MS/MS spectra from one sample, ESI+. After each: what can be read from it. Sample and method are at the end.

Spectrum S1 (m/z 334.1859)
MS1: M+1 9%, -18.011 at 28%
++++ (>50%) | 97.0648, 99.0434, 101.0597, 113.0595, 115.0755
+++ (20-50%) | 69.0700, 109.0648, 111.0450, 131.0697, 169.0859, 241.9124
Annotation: Composition C15H28NO7+; not identified further. This scan alone may not settle the call. Retention 28.9 min. Energy setting: 30.
Fragment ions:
- 169.0859: C9H13O3+ (loss of C6H15NO4)
- 131.0697: C6H11O3+
- 115.0755: C6H11O2+
- 113.0595: C6H9O2+
- 109.0648: C7H9O+
- 101.0597: C5H9O2+
- 99.0434: C5H7O2+
- 97.0648: C6H9O+
- 69.0700: C5H9+

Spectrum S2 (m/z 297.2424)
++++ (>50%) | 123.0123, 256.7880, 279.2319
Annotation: C18H33O3+; most likely C18H32O3 as [M+H]+. No structure assigned. The spectrum may be mixed. Retention 28.9 min. Energy setting: 30.

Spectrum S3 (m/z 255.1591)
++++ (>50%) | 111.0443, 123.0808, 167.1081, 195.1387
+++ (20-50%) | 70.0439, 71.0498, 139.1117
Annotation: Best ion formula, uncertain: C14H23O4+. This scan alone may not settle the call. The spectrum may be mixed. Retention 28.9 min. Energy setting: 30.
Fragment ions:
- 139.1117: C9H15O+ (loss of C5H8O3)
- 123.0808: C8H11O+ (loss of C6H12O3)
- 111.0443: C6H7O2+ (loss of C8H16O2)
- 71.0498: C4H7O+ (loss of C10H16O3)

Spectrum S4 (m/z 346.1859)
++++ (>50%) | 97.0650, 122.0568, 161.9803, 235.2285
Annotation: Best ion formula, uncertain: C16H28NO7+. This scan alone may not settle the call. The spectrum may be mixed. Retention 28.9 min. Energy setting: 30.
Fragment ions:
- 97.0650: C6H9O+

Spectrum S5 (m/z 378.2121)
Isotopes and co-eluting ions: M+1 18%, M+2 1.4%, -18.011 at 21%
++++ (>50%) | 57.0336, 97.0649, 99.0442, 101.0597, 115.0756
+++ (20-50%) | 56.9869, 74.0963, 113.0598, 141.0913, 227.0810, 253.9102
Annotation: Best ion formula, uncertain: C17H32NO8+. This scan alone may not settle the call. Retention 28.9 min. Energy setting: 30.
Fragment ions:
- 141.0913: C8H13O2+
- 115.0756: C6H11O2+
- 113.0598: C6H9O2+
- 101.0597: C5H9O2+
- 99.0442: C5H7O2+
- 97.0649: C6H9O+
- 57.0336: C3H5O+

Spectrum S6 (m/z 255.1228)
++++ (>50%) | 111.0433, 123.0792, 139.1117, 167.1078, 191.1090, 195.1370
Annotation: Best ion formula, uncertain: C13H19O5+. This scan alone may not settle the call. The spectrum may be mixed. Retention 28.9 min. Energy setting: 30.
Fragment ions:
- 139.1117: C9H15O+ (loss of C4H4O4)
- 111.0433: C6H7O2+ (loss of C7H12O3)

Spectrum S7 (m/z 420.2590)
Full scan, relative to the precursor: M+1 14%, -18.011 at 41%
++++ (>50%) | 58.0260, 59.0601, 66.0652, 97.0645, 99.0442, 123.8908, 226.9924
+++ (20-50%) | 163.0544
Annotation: Best ion formula, uncertain: C20H38NO8+. This scan alone may not settle the call. Much of the strong signal is not assigned to this ion. Retention 29.0 min. Energy setting: 30.

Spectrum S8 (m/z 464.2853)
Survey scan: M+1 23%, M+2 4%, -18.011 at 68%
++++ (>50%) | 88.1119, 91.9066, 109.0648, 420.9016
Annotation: Best ion formula, uncertain: C22H42NO9+. This scan alone may not settle the call. Retention 28.9 min. Energy setting: 30.
Fragment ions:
- 109.0648: C7H9O+

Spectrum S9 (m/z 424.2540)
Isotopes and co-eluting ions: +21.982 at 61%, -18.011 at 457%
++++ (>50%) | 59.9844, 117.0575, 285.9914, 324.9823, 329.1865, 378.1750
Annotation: Best ion formula, uncertain: C19H38NO9+. Another ion of the same compound would help confirm this. Much of the strong signal is not assigned to this ion. Retention 28.9 min. Energy setting: 30.

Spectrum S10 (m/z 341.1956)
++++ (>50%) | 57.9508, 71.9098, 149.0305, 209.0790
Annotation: Best ion formula, uncertain: C18H29O6+. This scan alone may not settle the call. Much of the strong signal is not assigned to this ion. The spectrum may be mixed. Retention 29.0 min. Energy setting: 30.

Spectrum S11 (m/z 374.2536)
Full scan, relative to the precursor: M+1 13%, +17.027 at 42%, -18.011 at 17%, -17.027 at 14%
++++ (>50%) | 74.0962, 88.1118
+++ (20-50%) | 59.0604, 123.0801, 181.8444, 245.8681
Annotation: Best ion formula, uncertain: C19H36NO6+. This scan alone may not settle the call. Retention 29.0 min. Energy setting: 30.
Fragment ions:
- 123.0801: C8H11O+

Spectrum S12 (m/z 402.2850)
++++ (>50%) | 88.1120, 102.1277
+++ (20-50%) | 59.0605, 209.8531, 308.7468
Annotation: Best ion formula, uncertain: C21H40NO6+. This scan alone may not settle the call. The spectrum may be mixed. Retention 29.0 min. Energy setting: 30.
Fragment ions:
- 102.1277: C6H16N+
- 88.1120: C5H14N+

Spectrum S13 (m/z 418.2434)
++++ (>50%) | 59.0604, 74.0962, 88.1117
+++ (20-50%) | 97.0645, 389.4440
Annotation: Best ion formula, uncertain: C20H36NO8+. Another ion of the same compound would help confirm this. The spectrum may be mixed. Retention 29.0 min. Energy setting: 30.
Fragment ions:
- 97.0645: C6H9O+
- 88.1117: C5H14N+
- 74.0962: C4H12N+

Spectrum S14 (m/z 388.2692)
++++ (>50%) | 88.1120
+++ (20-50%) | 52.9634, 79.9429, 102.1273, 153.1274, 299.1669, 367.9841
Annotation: Best ion formula, uncertain: C20H38NO6+. The spectrum may be mixed. Retention 29.0 min. Energy setting: 30.
Fragment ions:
- 153.1274: C10H17O+
- 102.1273: C6H16N+
- 88.1120: C5H14N+

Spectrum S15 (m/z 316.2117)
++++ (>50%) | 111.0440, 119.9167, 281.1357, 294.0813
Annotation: Best ion formula, uncertain: C16H30NO5+. Much of the strong signal is not assigned to this ion. The spectrum may be mixed. Retention 29.0 min. Energy setting: 30.

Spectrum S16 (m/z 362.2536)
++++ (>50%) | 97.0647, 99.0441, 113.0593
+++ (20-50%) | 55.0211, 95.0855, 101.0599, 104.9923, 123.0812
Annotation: Best ion formula, uncertain: C18H36NO6+. The spectrum may be mixed. Retention 29.0 min. Energy setting: 30.
Fragment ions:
- 123.0812: C8H11O+
- 113.0593: C6H9O2+
- 101.0599: C5H9O2+
- 99.0441: C5H7O2+
- 97.0647: C6H9O+
- 95.0855: C7H11+

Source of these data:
Acquired on: Thermo Orbitrap ID-X Tribrid
Run type: pooled QC
Method: positive mode lipidomics, C18
This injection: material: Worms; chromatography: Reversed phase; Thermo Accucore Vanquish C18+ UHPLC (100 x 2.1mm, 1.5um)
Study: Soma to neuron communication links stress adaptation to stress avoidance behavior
